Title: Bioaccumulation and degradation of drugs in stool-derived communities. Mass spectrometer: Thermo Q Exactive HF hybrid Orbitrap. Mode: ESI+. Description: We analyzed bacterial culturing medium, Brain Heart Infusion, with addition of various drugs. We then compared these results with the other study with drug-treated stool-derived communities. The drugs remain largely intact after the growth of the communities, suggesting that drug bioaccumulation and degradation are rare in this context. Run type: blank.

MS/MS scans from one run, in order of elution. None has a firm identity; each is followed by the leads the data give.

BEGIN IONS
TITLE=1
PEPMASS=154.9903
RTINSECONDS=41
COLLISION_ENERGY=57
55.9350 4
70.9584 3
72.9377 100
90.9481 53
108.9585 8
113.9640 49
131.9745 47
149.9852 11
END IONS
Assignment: Reads as inorganic or metal-containing ion.

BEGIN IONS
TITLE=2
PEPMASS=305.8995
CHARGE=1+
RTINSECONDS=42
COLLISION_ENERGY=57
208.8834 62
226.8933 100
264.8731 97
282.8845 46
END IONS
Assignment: Reads as inorganic or metal-containing ion.

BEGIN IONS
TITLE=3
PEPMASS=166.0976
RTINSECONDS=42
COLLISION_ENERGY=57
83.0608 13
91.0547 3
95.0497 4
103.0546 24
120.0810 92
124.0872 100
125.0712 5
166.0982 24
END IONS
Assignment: Losses from the precursor: C2H2O to 124.0872. Fragments: 125.0712 C6H9N2O+, 124.0872 C6H10N3+, 83.0608 C4H7N2+. C8H12N3O+; most likely C8H11N3O as [M+H]+. No structure assigned. The spectrum may be mixed.

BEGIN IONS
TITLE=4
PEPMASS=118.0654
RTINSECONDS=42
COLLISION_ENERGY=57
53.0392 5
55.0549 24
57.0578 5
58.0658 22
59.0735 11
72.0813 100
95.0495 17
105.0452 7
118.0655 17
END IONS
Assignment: Ion formula C8H8N+; adduct and structure open. Much of the strong signal is not assigned to this ion. The spectrum may be mixed.

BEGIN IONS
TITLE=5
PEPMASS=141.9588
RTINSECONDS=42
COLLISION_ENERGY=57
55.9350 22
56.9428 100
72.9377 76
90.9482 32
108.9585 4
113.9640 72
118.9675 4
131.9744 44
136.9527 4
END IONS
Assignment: Reads as inorganic or metal-containing ion.

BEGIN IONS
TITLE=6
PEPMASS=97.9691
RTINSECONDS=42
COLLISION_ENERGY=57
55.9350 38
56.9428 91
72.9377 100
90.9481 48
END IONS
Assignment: Reads as inorganic or metal-containing ion.

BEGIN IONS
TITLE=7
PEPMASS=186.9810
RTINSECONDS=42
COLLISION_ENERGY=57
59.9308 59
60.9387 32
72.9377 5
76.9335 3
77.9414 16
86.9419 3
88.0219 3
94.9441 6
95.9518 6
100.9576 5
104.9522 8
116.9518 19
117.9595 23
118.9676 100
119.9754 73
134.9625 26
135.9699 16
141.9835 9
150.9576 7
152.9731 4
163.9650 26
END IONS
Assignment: Reads as inorganic or metal-containing ion.

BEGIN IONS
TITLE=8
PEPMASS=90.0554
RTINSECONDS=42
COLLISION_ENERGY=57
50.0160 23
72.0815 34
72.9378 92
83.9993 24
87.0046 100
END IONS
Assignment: Best ion formula, uncertain: C3H8NO2+. Much of the strong signal is not assigned to this ion.
